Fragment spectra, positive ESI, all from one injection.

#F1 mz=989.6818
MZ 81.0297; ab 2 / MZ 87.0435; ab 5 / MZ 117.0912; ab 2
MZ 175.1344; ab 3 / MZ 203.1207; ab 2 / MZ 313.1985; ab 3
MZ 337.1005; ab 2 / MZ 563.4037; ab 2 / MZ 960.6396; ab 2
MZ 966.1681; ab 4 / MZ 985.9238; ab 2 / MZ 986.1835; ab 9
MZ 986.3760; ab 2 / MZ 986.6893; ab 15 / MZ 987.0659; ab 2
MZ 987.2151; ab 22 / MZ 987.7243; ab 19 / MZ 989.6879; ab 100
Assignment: Low-mass fragments fit 117.0912 C6H13O2+, 87.0435 C4H7O2+. Formula: undetermined. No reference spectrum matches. Elutes at 600 s.

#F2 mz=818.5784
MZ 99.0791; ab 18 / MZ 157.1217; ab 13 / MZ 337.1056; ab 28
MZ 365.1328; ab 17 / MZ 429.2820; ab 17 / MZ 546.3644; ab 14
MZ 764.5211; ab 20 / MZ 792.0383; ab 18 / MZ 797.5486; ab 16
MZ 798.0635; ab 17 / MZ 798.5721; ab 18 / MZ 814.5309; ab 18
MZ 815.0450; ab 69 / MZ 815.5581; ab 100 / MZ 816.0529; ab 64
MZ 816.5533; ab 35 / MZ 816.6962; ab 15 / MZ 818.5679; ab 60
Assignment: Precursor loses HF to 798.5721. Formula: undetermined. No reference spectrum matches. Elutes at 578 s.

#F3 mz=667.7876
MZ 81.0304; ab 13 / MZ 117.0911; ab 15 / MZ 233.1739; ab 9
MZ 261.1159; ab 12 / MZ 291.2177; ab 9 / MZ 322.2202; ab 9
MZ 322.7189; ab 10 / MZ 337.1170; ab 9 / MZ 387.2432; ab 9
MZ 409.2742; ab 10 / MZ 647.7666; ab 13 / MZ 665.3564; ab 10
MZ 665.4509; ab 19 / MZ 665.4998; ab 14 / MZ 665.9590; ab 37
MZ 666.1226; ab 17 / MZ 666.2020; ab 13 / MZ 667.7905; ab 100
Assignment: Likely inorganic or metal-containing ion. A better scan would help confirm this. Estimated probability 0.69. Elutes at 593 s.

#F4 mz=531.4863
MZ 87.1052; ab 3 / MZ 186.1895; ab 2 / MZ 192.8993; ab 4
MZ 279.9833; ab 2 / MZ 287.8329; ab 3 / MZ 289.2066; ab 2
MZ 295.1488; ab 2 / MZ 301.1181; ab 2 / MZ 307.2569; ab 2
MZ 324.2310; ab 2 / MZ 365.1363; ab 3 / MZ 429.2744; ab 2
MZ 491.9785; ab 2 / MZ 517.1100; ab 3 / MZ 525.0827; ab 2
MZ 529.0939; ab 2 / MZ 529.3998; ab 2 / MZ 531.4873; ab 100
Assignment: Composition C32H64N2NaO2+; not identified further. This ion alone may not settle the call. Elutes at 581 s.

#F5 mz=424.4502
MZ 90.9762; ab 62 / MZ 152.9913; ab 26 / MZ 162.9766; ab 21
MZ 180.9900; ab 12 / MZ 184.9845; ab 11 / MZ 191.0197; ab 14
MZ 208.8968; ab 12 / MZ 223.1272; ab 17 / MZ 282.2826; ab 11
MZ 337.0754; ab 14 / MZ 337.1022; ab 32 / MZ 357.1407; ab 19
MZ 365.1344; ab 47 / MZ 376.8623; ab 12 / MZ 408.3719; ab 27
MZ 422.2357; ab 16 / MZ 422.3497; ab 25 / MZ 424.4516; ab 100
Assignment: Best ion formula, uncertain: C28H58NO+. A better scan would help confirm this. Some main peaks are unassigned, so the spectrum may be mixed. Elutes at 598 s.

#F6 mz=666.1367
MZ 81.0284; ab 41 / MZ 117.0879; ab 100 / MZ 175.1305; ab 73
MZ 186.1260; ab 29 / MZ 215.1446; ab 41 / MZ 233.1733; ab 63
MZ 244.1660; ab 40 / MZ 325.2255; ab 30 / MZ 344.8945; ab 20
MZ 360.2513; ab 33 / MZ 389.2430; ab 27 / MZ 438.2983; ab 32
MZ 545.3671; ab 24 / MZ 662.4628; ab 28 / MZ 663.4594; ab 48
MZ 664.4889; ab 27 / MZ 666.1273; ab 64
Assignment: Likely inorganic or metal-containing ion. A better scan would help confirm this. Estimated probability 0.73. Elutes at 598 s.

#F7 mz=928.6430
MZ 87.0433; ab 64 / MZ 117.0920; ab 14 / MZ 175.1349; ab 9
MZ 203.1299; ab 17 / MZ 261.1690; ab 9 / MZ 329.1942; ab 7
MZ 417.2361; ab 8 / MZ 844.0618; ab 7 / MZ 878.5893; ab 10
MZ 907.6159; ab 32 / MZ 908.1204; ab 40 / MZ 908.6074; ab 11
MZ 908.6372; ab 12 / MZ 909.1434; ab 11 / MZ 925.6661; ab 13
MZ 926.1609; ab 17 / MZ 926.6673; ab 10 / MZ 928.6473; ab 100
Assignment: Precursor loses HF to 908.6372. Low-mass fragments fit 87.0433 C4H7O2+. Formula: undetermined. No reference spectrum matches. Elutes at 582 s.

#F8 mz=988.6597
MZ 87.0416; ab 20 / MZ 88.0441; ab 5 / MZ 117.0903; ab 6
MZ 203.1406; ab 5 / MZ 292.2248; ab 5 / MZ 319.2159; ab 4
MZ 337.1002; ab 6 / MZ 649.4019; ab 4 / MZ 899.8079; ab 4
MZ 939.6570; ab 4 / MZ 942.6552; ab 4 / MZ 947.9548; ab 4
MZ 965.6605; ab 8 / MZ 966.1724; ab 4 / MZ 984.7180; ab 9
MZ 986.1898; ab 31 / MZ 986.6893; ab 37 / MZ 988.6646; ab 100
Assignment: Precursor loses CH2O2 to 942.6552. Formula: undetermined. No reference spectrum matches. Elutes at 601 s.

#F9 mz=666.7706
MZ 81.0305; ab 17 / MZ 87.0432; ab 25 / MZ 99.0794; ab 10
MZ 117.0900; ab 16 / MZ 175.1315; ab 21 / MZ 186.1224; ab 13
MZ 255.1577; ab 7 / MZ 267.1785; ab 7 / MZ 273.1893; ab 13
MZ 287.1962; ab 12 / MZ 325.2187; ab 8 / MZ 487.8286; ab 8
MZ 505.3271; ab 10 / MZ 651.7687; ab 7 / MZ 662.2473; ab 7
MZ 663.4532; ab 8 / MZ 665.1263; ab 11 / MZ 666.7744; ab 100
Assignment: Likely inorganic or metal-containing ion. A better scan would help confirm this. Estimated probability 0.70. Elutes at 604 s.

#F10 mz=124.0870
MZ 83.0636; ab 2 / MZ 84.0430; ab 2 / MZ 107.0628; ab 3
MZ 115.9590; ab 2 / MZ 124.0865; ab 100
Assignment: Composition C6H10N3+; not identified further. Elutes at 586 s.

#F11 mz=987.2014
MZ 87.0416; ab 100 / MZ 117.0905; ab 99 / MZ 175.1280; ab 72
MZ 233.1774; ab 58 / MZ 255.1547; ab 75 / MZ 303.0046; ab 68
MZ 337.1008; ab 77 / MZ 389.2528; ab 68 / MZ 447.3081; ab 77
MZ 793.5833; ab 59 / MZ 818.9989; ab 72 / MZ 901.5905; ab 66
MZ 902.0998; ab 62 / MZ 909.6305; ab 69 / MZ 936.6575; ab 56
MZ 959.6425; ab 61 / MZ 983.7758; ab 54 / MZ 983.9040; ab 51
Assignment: Best ion formula, uncertain: C42H44NaO26+. Some main peaks are unassigned, so the spectrum may be mixed. Elutes at 598 s.

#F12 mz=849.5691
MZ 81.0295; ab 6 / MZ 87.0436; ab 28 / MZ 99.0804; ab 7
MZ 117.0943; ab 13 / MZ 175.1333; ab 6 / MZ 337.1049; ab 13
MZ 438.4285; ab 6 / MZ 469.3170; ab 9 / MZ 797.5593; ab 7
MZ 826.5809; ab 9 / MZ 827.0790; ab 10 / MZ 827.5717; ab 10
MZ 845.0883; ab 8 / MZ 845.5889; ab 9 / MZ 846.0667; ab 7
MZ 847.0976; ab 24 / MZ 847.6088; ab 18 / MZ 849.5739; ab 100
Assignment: Low-mass fragments fit 99.0804 C6H11O+, 87.0436 C4H7O2+. Formula: undetermined. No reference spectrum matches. Elutes at 587 s.

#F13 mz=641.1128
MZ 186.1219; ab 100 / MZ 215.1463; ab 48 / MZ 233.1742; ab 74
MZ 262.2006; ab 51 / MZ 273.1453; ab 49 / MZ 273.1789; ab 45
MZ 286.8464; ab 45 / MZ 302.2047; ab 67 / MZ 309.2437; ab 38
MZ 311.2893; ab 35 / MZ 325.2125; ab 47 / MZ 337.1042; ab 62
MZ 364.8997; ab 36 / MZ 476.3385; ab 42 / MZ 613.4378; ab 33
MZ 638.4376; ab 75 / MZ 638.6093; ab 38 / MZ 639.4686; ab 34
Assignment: Best ion formula, uncertain: C30H25O16+. A better scan would help confirm this. Some main peaks are unassigned, so the spectrum may be mixed. Elutes at 586 s.

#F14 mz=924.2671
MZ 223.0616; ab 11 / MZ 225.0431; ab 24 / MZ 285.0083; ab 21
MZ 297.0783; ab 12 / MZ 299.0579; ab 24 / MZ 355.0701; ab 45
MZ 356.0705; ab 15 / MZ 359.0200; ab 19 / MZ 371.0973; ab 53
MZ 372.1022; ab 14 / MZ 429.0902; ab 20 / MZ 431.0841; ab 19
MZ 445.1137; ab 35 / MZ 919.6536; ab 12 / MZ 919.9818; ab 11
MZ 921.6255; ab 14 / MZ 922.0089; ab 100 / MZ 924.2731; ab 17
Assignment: Likely siloxane background ion. A better scan would help confirm this. Estimated probability 0.93. Elutes at 595 s.

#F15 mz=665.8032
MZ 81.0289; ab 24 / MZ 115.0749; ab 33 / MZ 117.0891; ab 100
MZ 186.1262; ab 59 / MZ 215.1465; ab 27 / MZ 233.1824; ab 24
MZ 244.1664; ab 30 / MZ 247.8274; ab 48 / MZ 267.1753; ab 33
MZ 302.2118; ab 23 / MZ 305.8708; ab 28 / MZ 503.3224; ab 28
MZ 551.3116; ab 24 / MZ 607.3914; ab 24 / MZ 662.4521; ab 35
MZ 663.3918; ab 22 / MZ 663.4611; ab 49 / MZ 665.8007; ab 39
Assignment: Likely inorganic or metal-containing ion. A better scan would help confirm this. Estimated probability 0.77. Elutes at 597 s.

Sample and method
Instrument: maXis
Run type: blank
Data set: Danone fermentation study
